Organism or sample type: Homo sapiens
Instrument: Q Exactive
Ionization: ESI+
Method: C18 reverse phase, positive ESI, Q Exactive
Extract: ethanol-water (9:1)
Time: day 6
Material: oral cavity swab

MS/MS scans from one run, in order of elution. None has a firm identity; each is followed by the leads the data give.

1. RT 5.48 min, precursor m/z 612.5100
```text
57.0704 / 24.4 <C4H9+>
59.0496 / 8.2 <C3H7O+>
69.0704 / 2.3
71.0859 / 31.9 <C5H11+>
73.0287 / 2.0
73.0652 / 5.5 <C4H9O+>
83.0857 / 5.7 <C6H11+>
85.1013 / 17.9 <C6H13+>
87.0441 / 10.0 <C4H7O2+>
89.0598 / 100.0
90.0630 / 2.2
97.1012 / 7.4 <C7H13+>
111.1170 / 4.4 <C8H15+>
117.0909 / 8.1 <C6H13O2+>
133.0861 / 54.5
177.1123 / 17.8
371.2276 / 5.5 <C16H35O9+>
425.3409 / 5.8
447.3464 / 4.6
```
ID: C32H70NO9+; most likely C32H66O9 as [M+NH4]+. No structure assigned. (p = 0.85).
Structure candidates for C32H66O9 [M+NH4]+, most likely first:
  CCCCCCCCCCCCCCCCOCCOCCOCCOCCOCCOCCOCCOCCO 0.47
  none of these 0.53

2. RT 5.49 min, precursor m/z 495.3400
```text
53.0060 / 5.4
57.0341 / 9.6 <C3H5O+>
57.0704 / 57.7 <C4H9+>
59.0497 / 25.8 <C3H7O+>
64.9779 / 5.9
69.0702 / 8.7 <C5H9+>
71.0857 / 48.1 <C5H11+>
73.0286 / 30.0 <C3H5O2+>
73.0652 / 6.9 <C4H9O+>
85.1013 / 42.8 <C6H13+>
87.0441 / 7.5 <C4H7O2+>
89.0599 / 72.5
94.1188 / 6.1
95.0860 / 11.3 <C7H11+>
103.0754 / 10.0 <C5H11O2+>
113.0591 / 6.4 <C6H9O2+>
121.0290 / 6.3 <C7H5O2+>
133.0857 / 45.3
137.8917 / 6.2
239.1481 / 12.7
283.1755 / 7.2
365.1759 / 7.6
453.3347 / 78.9 <C28H46NaO3+>
454.3405 / 11.3
495.3458 / 100.0 <precursor>
```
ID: C30H48NaO4+; most likely C30H48O4 as [M+Na]+. No structure assigned. (p = 0.75).
Structure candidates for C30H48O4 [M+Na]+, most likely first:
  CC(=O)Oc1cccc(CC=C(C)CCCC(C)CCCC(C)CCCC(C)C)c1OC(C)=O 0.08
  CC(=O)Oc1ccc(CC=C(C)CCCC(C)CCCC(C)CCCC(C)C)cc1OC(C)=O 0.06
  CC(=O)Oc1ccc(OC(C)=O)c(CC=C(C)CCCC(C)CCCC(C)CCCC(C)C)c1 0.05
  none of these 0.81

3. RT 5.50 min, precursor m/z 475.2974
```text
57.0704 / 21.8 <C4H9+>
89.0598 / 2.4
133.0858 / 2.6
148.0757 / 8.3
165.1025 / 2.2
251.0466 / 68.1 <C12H12O4P+>
252.0497 / 8.6
307.1088 / 78.5 <C16H20O4P+>
308.1108 / 10.7
324.3272 / 2.9
363.1721 / 100.0 <C20H28O4P+>
364.1759 / 23.7
419.2355 / 20.0 <C24H36O4P+>
420.2397 / 2.6
447.3484 / 2.1
```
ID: C28H44O4P+; most likely C28H43O4P as [M+H]+. No structure assigned. Likely class: Organic phosphoric acids and derivatives. (p = 0.89).
Structure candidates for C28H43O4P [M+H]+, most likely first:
  bis(2,4-ditert-butylphenyl) hydrogen phosphate, CC(C)(C)c1ccc(OP(=O)(O)Oc2ccc(C(C)(C)C)cc2C(C)(C)C)c(C(C)(C)C)c1 0.30
  bis(2,6-ditert-butylphenyl) hydrogen phosphate, CC(C)(C)c1cccc(C(C)(C)C)c1OP(=O)(O)Oc1c(C(C)(C)C)cccc1C(C)(C)C 0.07
  CC(C)(C)CC(C)(C)c1ccc(OP(=O)(O)Oc2ccc(C(C)(C)CC(C)(C)C)cc2)cc1 0.04
  bis(3,5-ditert-butylphenyl) hydrogen phosphate, CC(C)(C)c1cc(OP(=O)(O)Oc2cc(C(C)(C)C)cc(C(C)(C)C)c2)cc(C(C)(C)C)c1 0.03
  none of these 0.56

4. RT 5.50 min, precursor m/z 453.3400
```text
57.0704 / 12.6 <C4H9+>
61.0041 / 2.4
69.0701 / 2.7 <C5H9+>
71.0858 / 11.4 <C5H11+>
73.0286 / 2.8 <C3H5O2+>
81.0699 / 4.8 <C6H9+>
85.1012 / 2.7 <C6H13+>
87.0440 / 3.2 <C4H7O2+>
89.0600 / 25.4
90.9764 / 4.0
95.0854 / 5.7 <C7H11+>
97.1016 / 3.3 <C7H13+>
111.1174 / 4.1 <C8H15+>
121.1014 / 3.2 <C9H13+>
133.0858 / 5.7
139.1110 / 3.4 <C9H15O+>
145.1220 / 3.1 <C8H17O2+>
155.0701 / 4.8 <C8H11O3+>
163.1330 / 6.1 <C8H19O3+>
239.1484 / 4.0
284.8150 / 11.0
329.3334 / 4.0
453.3405 / 100.0 <precursor>
```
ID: Ion formula C30H45O3+; adduct and structure open. This scan alone may not settle the call. (p = 0.93)

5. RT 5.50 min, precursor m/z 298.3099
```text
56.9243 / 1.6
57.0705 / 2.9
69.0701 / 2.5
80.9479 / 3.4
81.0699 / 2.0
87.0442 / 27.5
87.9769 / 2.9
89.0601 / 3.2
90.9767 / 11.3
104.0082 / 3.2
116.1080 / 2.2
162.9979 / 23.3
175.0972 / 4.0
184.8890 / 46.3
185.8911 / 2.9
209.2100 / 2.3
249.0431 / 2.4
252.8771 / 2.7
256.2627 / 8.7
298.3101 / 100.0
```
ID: Ion formula probably C19H40NO+. The call may need more than this one scan. Much of the strong signal is not assigned to this ion.

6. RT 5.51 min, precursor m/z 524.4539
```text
57.0340 / 14.6 <C3H5O+>
57.0704 / 20.2 <C4H9+>
59.0496 / 10.3 <C3H7O+>
69.0702 / 3.8
71.0858 / 23.3 <C5H11+>
73.0287 / 2.2
73.0652 / 4.0 <C4H9O+>
83.0856 / 3.9
85.1013 / 18.2 <C6H13+>
87.0442 / 5.1 <C4H7O2+>
89.0598 / 100.0
97.1012 / 5.3 <C7H13+>
99.1168 / 3.4
111.1167 / 2.3
117.0909 / 6.1 <C6H13O2+>
133.0860 / 47.0
134.0891 / 4.4
157.1228 / 4.8 <C9H17O2+>
177.1122 / 13.0
283.1749 / 12.3 <C12H27O7+>
447.3454 / 3.9
507.4250 / 8.7 <C28H59O7+>
508.4284 / 3.5
```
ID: [M+NH4]+ of C28H58O7; a weak lead is CCCCCCCCCCCCCCCCOCCOCCOCCOCCOCCOCCO or something close to it. Likely class: Organooxygen compounds. (p = 0.64).
Structure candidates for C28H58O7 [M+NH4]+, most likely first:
  CCCCCCCCCCCCCCCCOCCOCCOCCOCCOCCOCCO 0.64
  none of these 0.36

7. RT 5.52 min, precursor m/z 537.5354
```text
89.0598 / 2.1
281.2947 / 33.4 <C18H37N2+>
282.2781 / 100.0 <C18H36NO+>
283.2820 / 17.9
299.3050 / 25.4 <C18H39N2O+>
300.3083 / 4.5
537.5350 / 5.8 <precursor>
```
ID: [M+H]+ of C34H68N2O2; a weak lead is N-[2-(hexadecanoylamino)ethyl]hexadecanamide, CCCCCCCCCCCCCCCC(=O)NCCNC(=O)CCCCCCCCCCCCCCC or something close to it. Likely class: Fatty Acyls. (p = 0.68).
Structure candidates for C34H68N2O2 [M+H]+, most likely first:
  N-[2-(hexadecanoylamino)ethyl]hexadecanamide, CCCCCCCCCCCCCCCC(=O)NCCNC(=O)CCCCCCCCCCCCCCC 0.68
  none of these 0.32

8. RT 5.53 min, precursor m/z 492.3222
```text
57.0704 / 14.9 <C4H9+>
59.0496 / 5.8 <C3H7O+>
251.0466 / 42.7 <C12H12O4P+>
252.0506 / 4.2
307.1085 / 56.8 <C16H20O4P+>
308.1122 / 8.4
363.1719 / 100.0 <C20H28O4P+>
364.1755 / 21.6
419.2347 / 38.5 <C24H36O4P+>
420.2382 / 12.5
475.2985 / 15.3 <C28H44O4P+>
476.2996 / 4.2
```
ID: Tentatively bis(2,4-ditert-butylphenyl) hydrogen phosphate, CC(C)(C)c1ccc(OP(=O)(O)Oc2ccc(C(C)(C)C)cc2C(C)(C)C)c(C(C)(C)C)c1 (C28H43O4P, [M+NH4]+). Likely class: Organic phosphoric acids and derivatives. (p = 0.64).
Structure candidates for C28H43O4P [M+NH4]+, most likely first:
  bis(2,4-ditert-butylphenyl) hydrogen phosphate, CC(C)(C)c1ccc(OP(=O)(O)Oc2ccc(C(C)(C)C)cc2C(C)(C)C)c(C(C)(C)C)c1 0.64
  bis(2,6-ditert-butylphenyl) hydrogen phosphate, CC(C)(C)c1cccc(C(C)(C)C)c1OP(=O)(O)Oc1c(C(C)(C)C)cccc1C(C)(C)C 0.04
  bis(3,5-ditert-butylphenyl) hydrogen phosphate, CC(C)(C)c1cc(OP(=O)(O)Oc2cc(C(C)(C)C)cc(C(C)(C)C)c2)cc(C(C)(C)C)c1 0.03
  none of these 0.29

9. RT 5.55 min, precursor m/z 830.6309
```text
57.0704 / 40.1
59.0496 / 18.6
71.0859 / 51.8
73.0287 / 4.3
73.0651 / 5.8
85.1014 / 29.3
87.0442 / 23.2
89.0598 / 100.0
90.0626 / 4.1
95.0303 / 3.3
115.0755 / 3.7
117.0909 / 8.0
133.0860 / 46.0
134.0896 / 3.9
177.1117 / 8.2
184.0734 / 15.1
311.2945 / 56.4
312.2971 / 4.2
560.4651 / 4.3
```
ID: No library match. Formula: undetermined. Small ions: 89.0598 C4H9O2+, 87.0442 C4H7O2+, 85.1014 C6H13+, 71.0859 C5H11+, 59.0496 C3H7O+, 57.0704 C4H9+.

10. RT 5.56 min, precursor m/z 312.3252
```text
57.0703 / 4.1 <C4H9+>
69.0704 / 2.2 <C5H9+>
73.0288 / 10.9
81.0703 / 2.1 <C6H9+>
88.0757 / 11.9 <C4H10NO+>
89.0597 / 9.0
119.0639 / 1.9
133.0855 / 2.5
239.1484 / 2.9
270.2800 / 18.6 <C17H36NO+>
271.2827 / 5.2
312.3264 / 100.0 <precursor>
```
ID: Ion formula probably C20H42NO+. (p = 0.84)

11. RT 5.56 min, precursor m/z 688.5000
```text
57.0340 / 20.7 <C3H5O+>
57.0704 / 3.4
59.0496 / 100.0 <C3H7O+>
60.0529 / 8.5
71.0858 / 10.8 <C5H11+>
81.0312 / 3.2
81.0697 / 2.6
85.1012 / 3.9
87.0441 / 18.5 <C4H7O2+>
89.0598 / 13.7
95.0855 / 3.3
97.0649 / 2.7
97.1010 / 3.2
99.0805 / 10.1 <C6H11O+>
115.0755 / 13.3 <C6H11O2+>
117.0912 / 21.0 <C6H13O2+>
118.0937 / 2.4
125.0965 / 3.8
133.0859 / 11.0
159.0653 / 10.2 <C7H11O4+>
175.1332 / 4.7 <C9H19O3+>
176.1365 / 4.3
177.1119 / 2.8
189.1123 / 2.5
227.1281 / 15.3 <C12H19O4+>
397.2250 / 4.1
407.0803 / 2.5
447.3479 / 4.5
```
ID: Ion formula probably C37H70NO10+.

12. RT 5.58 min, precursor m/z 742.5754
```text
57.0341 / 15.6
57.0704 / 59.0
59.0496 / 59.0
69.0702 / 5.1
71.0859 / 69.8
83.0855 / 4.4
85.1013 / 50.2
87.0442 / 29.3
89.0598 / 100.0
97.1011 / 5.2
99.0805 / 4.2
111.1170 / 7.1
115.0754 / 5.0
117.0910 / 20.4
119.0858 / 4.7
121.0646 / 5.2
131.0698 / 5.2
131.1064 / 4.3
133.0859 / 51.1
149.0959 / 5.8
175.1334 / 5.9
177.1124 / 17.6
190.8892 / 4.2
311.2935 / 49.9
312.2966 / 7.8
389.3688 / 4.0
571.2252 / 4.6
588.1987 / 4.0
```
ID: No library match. Formula: undetermined. Small ions: 111.1170 C8H15+, 97.1011 C7H13+, 89.0598 C4H9O2+, 87.0442 C4H7O2+, 85.1013 C6H13+, 71.0859 C5H11+, 69.0702 C5H9+, 59.0496 C3H7O+, 57.0704 C4H9+, 57.0341 C3H5O+.

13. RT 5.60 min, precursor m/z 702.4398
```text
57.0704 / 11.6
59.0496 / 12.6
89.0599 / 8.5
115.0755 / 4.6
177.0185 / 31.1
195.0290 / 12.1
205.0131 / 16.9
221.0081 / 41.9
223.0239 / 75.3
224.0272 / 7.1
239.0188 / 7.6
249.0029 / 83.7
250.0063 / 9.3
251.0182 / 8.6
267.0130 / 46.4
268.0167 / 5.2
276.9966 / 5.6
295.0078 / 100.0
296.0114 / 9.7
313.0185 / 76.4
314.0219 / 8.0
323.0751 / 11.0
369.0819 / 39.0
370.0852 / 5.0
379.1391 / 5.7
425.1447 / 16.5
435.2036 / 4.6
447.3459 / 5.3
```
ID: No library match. Formula: undetermined. Small ions: 89.0599 C4H9O2+, 59.0496 C3H7O+, 57.0704 C4H9+.

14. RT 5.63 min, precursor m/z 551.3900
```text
50.9571 / 5.3
57.0704 / 63.2 <C4H9+>
59.0496 / 43.3 <C3H7O+>
69.0705 / 10.5 <C5H9+>
71.0858 / 60.4 <C5H11+>
73.0287 / 7.0 <C3H5O2+>
81.0700 / 9.1 <C6H9+>
85.1012 / 37.2 <C6H13+>
87.0442 / 9.6 <C4H7O2+>
89.0599 / 29.6
103.0754 / 10.7 <C5H11O2+>
133.0858 / 11.9
159.2034 / 8.4
161.1164 / 7.3 <C8H17O3+>
169.1054 / 7.2
341.4099 / 9.0
551.3922 / 100.0 <precursor>
```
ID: Ion formula probably C30H56NaO7+. (p = 0.51)

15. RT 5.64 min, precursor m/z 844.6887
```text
57.0704 / 22.7 <C4H9+>
59.0495 / 5.9 <C3H7O+>
60.0449 / 100.0 <C2H6NO+>
67.0546 / 7.5 <C5H7+>
69.0702 / 13.8 <C5H9+>
71.0859 / 29.5 <C5H11+>
81.0701 / 14.1 <C6H9+>
83.0857 / 5.5 <C6H11+>
85.1013 / 18.2 <C6H13+>
89.0597 / 15.2
90.0553 / 10.9 <C3H8NO2+>
91.0542 / 5.8 <C7H7+>
95.0856 / 20.3 <C7H11+>
97.1010 / 13.0 <C7H13+>
119.0856 / 5.9 <C9H11+>
121.1013 / 7.5 <C9H13+>
133.0856 / 4.9
133.1013 / 5.1 <C10H13+>
245.2253 / 6.2 <C18H29+>
262.2530 / 63.9 <C18H32N+>
263.2584 / 6.2
280.2632 / 48.0 <C18H34NO+>
281.2667 / 6.6
298.2740 / 26.1 <C18H36NO2+>
646.6135 / 4.5 <C42H80NO3+>
664.6245 / 47.3 <C42H82NO4+>
665.6269 / 16.9
682.6306 / 7.4 <C42H84NO5+>
```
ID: Tentatively the lipid HexCer 42:1;O4 (C48H93NO10, [M+H]+). (p = 0.60)

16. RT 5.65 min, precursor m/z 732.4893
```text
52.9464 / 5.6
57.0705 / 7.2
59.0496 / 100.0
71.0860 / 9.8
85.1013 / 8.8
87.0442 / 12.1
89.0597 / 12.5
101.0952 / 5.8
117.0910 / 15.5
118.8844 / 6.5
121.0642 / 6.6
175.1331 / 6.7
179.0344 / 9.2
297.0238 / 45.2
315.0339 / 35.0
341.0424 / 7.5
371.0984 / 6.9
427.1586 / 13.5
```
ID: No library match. Formula: undetermined. Small ions: 89.0597 C4H9O2+, 87.0442 C4H7O2+, 85.1013 C6H13+, 71.0860 C5H11+, 59.0496 C3H7O+, 57.0705 C4H9+.

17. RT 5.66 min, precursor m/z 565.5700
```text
57.0704 / 10.9 <C4H9+>
71.0859 / 15.7 <C5H11+>
85.1013 / 8.0 <C6H13+>
87.0442 / 2.7
89.0598 / 11.2
93.0702 / 2.1
95.0854 / 3.1
121.0649 / 2.8
133.0865 / 3.8
236.2370 / 3.1
238.7819 / 2.2
252.2688 / 4.2 <C17H34N+>
264.2683 / 81.5 <C18H34N+>
281.2946 / 25.2 <C18H37N2+>
282.2782 / 100.0 <C18H36NO+>
283.2822 / 11.7
299.3058 / 25.6 <C18H39N2O+>
300.3062 / 3.0
309.3263 / 24.2 <C20H41N2+>
310.3095 / 97.5 <C20H40NO+>
311.3145 / 15.8
327.3357 / 17.1 <C20H43N2O+>
328.3414 / 3.0
370.1300 / 2.4
565.5670 / 10.6 <precursor>
```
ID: Likely N-[2-(hexadecanoylamino)ethyl]octadecanamide, CCCCCCCCCCCCCCCCCC(=O)NCCNC(=O)CCCCCCCCCCCCCCC or a close isomer (C36H72N2O2, [M+H]+). (p = 0.71).
Structure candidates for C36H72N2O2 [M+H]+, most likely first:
  N-[2-(hexadecanoylamino)ethyl]octadecanamide, CCCCCCCCCCCCCCCCCC(=O)NCCNC(=O)CCCCCCCCCCCCCCC 0.71
  none of these 0.29

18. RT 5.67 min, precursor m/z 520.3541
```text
57.0704 / 22.9 <C4H9+>
58.9045 / 4.3
59.0496 / 49.3 <C3H7O+>
71.0857 / 10.5 <C5H11+>
75.9313 / 4.7
80.9557 / 5.4
87.0442 / 25.4
89.0597 / 11.1
95.0856 / 5.9 <C7H11+>
99.9331 / 5.3
117.0903 / 5.0
133.0857 / 8.1
197.1528 / 5.5
200.2260 / 5.3
251.0468 / 36.4 <C12H12O4P+>
264.2561 / 6.0
305.1294 / 22.0 <C17H22O3P+>
306.1342 / 25.5
307.1074 / 46.5 <C16H20O4P+>
308.1113 / 6.7
361.1941 / 43.0 <C21H30O3P+>
362.1958 / 61.7
363.1706 / 100.0 <C20H28O4P+>
364.1744 / 9.4
418.2595 / 35.4
419.2307 / 37.6
474.3199 / 13.4
475.2995 / 11.4 <C28H44O4P+>
```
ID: C30H51NO4P+; most likely C30H47O4P as [M+NH4]+. No structure assigned. This scan alone may not settle the call. (p = 0.72).
Structure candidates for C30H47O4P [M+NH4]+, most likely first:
  bis(2,4-ditert-butylphenyl) ethyl phosphate, CCOP(=O)(Oc1ccc(C(C)(C)C)cc1C(C)(C)C)Oc1ccc(C(C)(C)C)cc1C(C)(C)C 0.35
  none of these 0.65

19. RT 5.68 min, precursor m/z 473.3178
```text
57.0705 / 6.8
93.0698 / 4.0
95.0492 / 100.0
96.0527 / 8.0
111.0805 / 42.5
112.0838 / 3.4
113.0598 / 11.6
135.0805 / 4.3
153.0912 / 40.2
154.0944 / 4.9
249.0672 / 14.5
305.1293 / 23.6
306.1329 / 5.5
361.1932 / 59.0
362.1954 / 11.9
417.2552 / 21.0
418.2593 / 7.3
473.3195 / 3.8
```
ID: Ion formula C29H46O3P+; adduct and structure open. This scan alone may not settle the call.
